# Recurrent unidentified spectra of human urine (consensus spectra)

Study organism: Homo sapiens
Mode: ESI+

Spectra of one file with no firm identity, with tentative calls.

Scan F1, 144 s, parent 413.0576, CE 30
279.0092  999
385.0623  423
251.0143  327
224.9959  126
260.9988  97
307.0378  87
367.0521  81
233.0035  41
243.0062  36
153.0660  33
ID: Mass differences fit CO to 385.0623. Ranked ion formulas (unconfirmed): C17H18ClN2O6S+ (91% of fragment height). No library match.

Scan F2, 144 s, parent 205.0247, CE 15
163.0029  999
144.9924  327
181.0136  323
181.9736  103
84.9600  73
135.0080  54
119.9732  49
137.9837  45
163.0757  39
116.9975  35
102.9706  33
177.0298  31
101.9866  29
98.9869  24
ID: Probably not a sample metabolite as such: calcium adduct ion, CaC3H9N4O4+. Confidence 0.82.

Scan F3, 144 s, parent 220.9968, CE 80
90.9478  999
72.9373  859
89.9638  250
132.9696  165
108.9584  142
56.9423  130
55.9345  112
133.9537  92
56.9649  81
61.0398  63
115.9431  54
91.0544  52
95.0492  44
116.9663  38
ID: Reads as inorganic or metal-containing ion. Confidence 0.80.

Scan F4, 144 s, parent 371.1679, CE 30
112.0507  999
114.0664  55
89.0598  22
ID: Ranked ion formulas (unconfirmed): C14H23N6O6+ (93% of fragment height). If right, neutral C14H22N6O6, [M+H]+. If C14H23N6O6+: main product ions: 114.0664 C4H8N3O+, 112.0507 C4H6N3O+. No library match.

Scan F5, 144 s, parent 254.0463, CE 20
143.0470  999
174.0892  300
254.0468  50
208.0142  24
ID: Likely formula C9H13NO4S ([M+Na]+, ion C9H13NNaO4S+). Another ion of the same compound would help confirm this. Confidence 0.76.
Annotated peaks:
- 143.0470 C8H8NaO+ loss of CH5NO3S
- 174.0892 C9H13NNaO+ loss of SO3
- 254.0468 precursor

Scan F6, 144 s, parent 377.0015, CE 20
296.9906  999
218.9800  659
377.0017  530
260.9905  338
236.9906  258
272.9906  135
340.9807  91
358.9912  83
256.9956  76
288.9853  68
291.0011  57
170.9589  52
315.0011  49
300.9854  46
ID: Ranked ion formulas (unconfirmed): C13H10KN2O9+ (91% of fragment height). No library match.

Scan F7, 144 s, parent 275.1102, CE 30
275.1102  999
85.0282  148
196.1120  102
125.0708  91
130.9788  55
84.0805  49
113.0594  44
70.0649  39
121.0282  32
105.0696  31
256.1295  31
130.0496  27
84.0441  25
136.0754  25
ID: Low-mass fragments fit 130.0496 C5H8NO3+, 125.0708 C6H9N2O+, 121.0282 C7H5O2+, 105.0696 C8H9+, 85.0282 C4H5O2+, 84.0805 C5H10N+, 84.0441 C4H6NO+, 70.0649 C4H8N+. Possible markers: 84.0805 (lysine or pipecolate immonium), 84.0441 (glutamate or glutamine fragment), 70.0649 (proline immonium). Formula: undetermined. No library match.

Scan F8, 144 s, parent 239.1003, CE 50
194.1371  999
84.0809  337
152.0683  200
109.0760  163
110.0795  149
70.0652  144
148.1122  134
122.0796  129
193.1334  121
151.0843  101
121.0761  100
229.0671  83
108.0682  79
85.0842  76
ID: Ion formula C9H16N2NaO4+; adduct and structure open. May be an in-source fragment. Some main peaks are unassigned, so the spectrum may be mixed.

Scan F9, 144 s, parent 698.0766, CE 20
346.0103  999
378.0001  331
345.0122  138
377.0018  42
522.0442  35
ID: Ranked ion formulas (unconfirmed): C27H25NO19P+ (100% of fragment height). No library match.

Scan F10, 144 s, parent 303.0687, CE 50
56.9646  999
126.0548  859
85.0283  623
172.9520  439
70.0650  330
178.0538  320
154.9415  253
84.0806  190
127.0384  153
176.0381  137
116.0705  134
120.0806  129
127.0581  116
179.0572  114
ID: Low-mass fragments fit 126.0548 C6H8NO2+, 116.0705 C5H10NO2+, 85.0283 C4H5O2+, 84.0806 C5H10N+, 70.0650 C4H8N+. Possible markers: 84.0806 (lysine or pipecolate immonium), 70.0650 (proline immonium). Formula: undetermined. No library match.

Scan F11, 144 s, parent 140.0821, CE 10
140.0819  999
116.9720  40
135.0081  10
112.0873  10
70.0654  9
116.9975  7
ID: Ion formula probably C6H10N3O+.

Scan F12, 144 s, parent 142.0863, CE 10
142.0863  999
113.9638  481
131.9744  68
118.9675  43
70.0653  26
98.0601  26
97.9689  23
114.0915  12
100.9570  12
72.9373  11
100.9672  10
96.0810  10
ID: Ion formula probably C7H12NO2+.

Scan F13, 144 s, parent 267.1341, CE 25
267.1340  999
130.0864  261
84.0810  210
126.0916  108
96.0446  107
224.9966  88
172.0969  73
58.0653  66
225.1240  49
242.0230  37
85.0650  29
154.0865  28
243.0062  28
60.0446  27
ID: Likely formula C13H18N2O4 ([M+H]+, ion C13H19N2O4+). Likely class: Carboxylic acids and derivatives. Confidence 0.71.
Annotated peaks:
- 58.0653 C3H8N+
- 60.0446 C2H6NO+
- 84.0810 C5H10N+ loss of C8H9NO4
- 85.0650 C5H9O+ loss of C8H10N2O3
- 96.0446 C5H6NO+ loss of C8H13NO3
- 126.0916 C7H12NO+ loss of C6H7NO3
- 130.0864 C6H12NO2+ loss of C7H7NO2
- 154.0865 C8H12NO2+ loss of C5H7NO2
- 172.0969 C8H14NO3+ loss of C5H5NO
- 225.1240 C11H17N2O3+ loss of C2H2O
- 267.1340 precursor

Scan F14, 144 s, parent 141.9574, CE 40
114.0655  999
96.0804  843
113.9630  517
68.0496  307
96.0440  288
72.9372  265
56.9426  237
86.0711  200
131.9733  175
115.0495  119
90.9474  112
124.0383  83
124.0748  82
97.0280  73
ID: Mass differences fit CO to 113.9630. Formula: undetermined. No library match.

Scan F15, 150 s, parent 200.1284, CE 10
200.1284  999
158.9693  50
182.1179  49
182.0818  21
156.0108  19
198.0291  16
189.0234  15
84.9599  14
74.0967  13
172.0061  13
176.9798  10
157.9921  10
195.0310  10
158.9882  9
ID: Ion formula probably C10H18NO3+.
